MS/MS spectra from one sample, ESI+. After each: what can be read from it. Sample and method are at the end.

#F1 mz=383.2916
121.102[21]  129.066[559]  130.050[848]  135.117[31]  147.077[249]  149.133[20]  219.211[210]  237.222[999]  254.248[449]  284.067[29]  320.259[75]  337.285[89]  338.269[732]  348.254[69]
Likely the lipid FA 16:1 amide of glutamine (C21H38N2O4, [M+H]+). Confidence 0.85. It comes off at 22.5 min.

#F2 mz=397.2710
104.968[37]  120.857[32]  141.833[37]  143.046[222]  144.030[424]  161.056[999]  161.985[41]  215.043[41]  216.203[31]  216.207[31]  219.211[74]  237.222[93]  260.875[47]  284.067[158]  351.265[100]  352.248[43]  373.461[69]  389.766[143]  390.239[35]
C21H37N2O5+; most likely C21H36N2O5 as [M+H]+. No structure assigned. Likely class: Carboxylic acids and derivatives. Confidence 0.72. It comes off at 23.9 min.

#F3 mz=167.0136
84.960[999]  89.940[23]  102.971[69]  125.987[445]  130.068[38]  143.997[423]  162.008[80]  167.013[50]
Reads as inorganic or metal-containing ion. Confidence 0.80. It comes off at 23.6 min.

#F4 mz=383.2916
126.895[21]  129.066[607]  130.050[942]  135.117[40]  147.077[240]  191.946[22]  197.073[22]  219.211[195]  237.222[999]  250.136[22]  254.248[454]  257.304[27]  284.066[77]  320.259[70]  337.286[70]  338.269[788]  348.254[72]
Likely the lipid FA 16:1 amide of glutamine (C21H38N2O4, [M+H]+). Confidence 0.85. It comes off at 22.5 min.

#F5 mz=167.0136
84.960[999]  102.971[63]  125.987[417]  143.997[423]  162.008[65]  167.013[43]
Reads as inorganic or metal-containing ion. Confidence 0.80. It comes off at 23.0 min.

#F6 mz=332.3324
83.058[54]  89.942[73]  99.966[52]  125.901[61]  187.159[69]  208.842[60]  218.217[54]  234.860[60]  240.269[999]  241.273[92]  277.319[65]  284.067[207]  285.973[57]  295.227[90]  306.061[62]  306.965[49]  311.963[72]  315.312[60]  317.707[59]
Likely Benzyl-dimethyl-tetradecylammonium, CCCCCCCCCCCCCC[N+](C)(C)Cc1ccccc1 or a close isomer (C23H42N, [M]+). This scan alone may not settle the call. Confidence 0.86. It comes off at 23.9 min.
Possible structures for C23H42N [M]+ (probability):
Benzyl-dimethyl-tetradecylammonium, CCCCCCCCCCCCCC[N+](C)(C)Cc1ccccc1: 0.86
something else: 0.14

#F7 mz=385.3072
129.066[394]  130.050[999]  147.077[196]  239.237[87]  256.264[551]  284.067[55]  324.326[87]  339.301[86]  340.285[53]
Tentatively Gln-C16:0, CCCCCCCCCCCCCCCC(=O)NC(CCC(N)=O)C(=O)O or a related isomer (C21H40N2O4, [M+H]+). Likely class: Carboxylic acids and derivatives. This scan alone may not settle the call. Confidence 0.69. It comes off at 25.2 min.
Possible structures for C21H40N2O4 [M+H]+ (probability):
Gln-C16:0, CCCCCCCCCCCCCCCC(=O)NC(CCC(N)=O)C(=O)O: 0.12
something else: 0.88

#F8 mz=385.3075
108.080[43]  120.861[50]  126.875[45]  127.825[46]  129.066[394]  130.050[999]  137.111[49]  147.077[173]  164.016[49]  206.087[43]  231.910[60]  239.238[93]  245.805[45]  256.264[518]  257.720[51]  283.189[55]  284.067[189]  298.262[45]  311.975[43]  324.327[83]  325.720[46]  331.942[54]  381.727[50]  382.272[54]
Precursor loses C5H7NO3 to 256.264. Low-mass fragments fit 147.077 C5H11N2O3+, 130.050 C5H8NO3+, 129.066 C5H9N2O2+. It comes off at 25.1 min.

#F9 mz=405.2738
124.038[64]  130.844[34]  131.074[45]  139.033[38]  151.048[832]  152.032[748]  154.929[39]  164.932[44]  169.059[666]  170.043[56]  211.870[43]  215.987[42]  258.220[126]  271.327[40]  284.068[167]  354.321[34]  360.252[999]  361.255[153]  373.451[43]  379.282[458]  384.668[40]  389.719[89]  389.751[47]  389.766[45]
A weak lead: FA 16:1 amide of glutamine, C21H38N2O4, [M+Na]+. Confidence 0.62. It comes off at 22.6 min.

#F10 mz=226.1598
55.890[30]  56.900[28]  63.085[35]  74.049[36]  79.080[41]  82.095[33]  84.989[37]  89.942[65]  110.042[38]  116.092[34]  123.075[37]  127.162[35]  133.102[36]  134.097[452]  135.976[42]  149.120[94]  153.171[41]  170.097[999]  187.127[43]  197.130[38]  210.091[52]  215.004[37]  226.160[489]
Composition C16H20N+; not identified further. Likely class: Benzene and substituted derivatives. This scan alone may not settle the call. Confidence 0.98. It comes off at 25.7 min.

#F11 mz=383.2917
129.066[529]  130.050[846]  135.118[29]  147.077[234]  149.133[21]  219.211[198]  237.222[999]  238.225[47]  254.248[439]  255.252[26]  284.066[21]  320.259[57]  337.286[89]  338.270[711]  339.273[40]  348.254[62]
Likely the lipid FA 16:1 amide of glutamine (C21H38N2O4, [M+H]+). Confidence 0.85. It comes off at 22.7 min.

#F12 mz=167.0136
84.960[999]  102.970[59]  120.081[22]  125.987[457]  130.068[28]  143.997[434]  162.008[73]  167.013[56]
Reads as inorganic or metal-containing ion. Confidence 0.80. It comes off at 23.0 min.

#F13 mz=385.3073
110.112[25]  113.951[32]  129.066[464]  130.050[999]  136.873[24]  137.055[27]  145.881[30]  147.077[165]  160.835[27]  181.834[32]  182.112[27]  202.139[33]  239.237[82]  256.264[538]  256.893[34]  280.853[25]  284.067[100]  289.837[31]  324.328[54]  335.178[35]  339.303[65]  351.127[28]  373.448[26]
Likely Gln-C16:0, CCCCCCCCCCCCCCCC(=O)NC(CCC(N)=O)C(=O)O or a close isomer (C21H40N2O4, [M+H]+). Likely class: Carboxylic acids and derivatives. Confidence 0.77. It comes off at 25.1 min.
Possible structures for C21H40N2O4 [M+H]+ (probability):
Gln-C16:0, CCCCCCCCCCCCCCCC(=O)NC(CCC(N)=O)C(=O)O: 0.15
something else: 0.85

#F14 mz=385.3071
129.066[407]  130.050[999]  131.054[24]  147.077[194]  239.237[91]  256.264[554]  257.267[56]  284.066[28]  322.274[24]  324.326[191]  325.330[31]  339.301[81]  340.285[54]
Tentatively Gln-C16:0, CCCCCCCCCCCCCCCC(=O)NC(CCC(N)=O)C(=O)O or a related isomer (C21H40N2O4, [M+H]+). This scan alone may not settle the call. Confidence 0.62. It comes off at 25.2 min.
Possible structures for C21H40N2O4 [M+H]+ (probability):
Gln-C16:0, CCCCCCCCCCCCCCCC(=O)NC(CCC(N)=O)C(=O)O: 0.11
something else: 0.89

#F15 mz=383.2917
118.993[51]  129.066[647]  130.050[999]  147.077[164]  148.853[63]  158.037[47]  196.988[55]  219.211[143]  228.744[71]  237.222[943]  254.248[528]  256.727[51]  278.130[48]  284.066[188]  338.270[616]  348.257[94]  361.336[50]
Likely the lipid FA 16:1 amide of glutamine (C21H38N2O4, [M+H]+). Confidence 0.85. It comes off at 22.4 min.

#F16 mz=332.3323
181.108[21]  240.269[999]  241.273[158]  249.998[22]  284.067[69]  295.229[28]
Likely Benzyl-dimethyl-tetradecylammonium, CCCCCCCCCCCCCC[N+](C)(C)Cc1ccccc1 or a close isomer (C23H42N, [M]+). Likely class: Benzene and substituted derivatives. This scan alone may not settle the call. Confidence 0.86. It comes off at 23.8 min.
Possible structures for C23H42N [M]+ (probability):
Benzyl-dimethyl-tetradecylammonium, CCCCCCCCCCCCCC[N+](C)(C)Cc1ccccc1: 0.86
something else: 0.14

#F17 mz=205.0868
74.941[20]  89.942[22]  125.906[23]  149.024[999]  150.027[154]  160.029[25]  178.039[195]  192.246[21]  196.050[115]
Composition C12H13O3+; not identified further. This scan alone may not settle the call. Confidence 0.92. It comes off at 24.6 min.

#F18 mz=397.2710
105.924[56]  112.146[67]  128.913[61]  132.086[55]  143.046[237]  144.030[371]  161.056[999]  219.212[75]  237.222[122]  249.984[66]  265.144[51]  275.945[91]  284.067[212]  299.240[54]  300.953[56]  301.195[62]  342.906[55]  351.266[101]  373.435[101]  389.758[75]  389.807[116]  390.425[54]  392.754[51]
Precursor loses CH2O2 to 351.266. Low-mass fragments fit 144.030 C5H6NO4+, 143.046 C5H7N2O3+. It comes off at 23.9 min.

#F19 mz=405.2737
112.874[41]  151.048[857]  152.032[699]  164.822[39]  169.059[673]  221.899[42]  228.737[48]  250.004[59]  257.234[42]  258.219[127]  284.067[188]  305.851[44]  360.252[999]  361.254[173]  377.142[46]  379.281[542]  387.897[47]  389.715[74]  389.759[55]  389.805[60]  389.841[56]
A weak lead: FA 16:1 amide of glutamine, C21H38N2O4, [M+Na]+. Confidence 0.62. It comes off at 22.5 min.

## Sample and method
Study organism: Actinobacteria
Project: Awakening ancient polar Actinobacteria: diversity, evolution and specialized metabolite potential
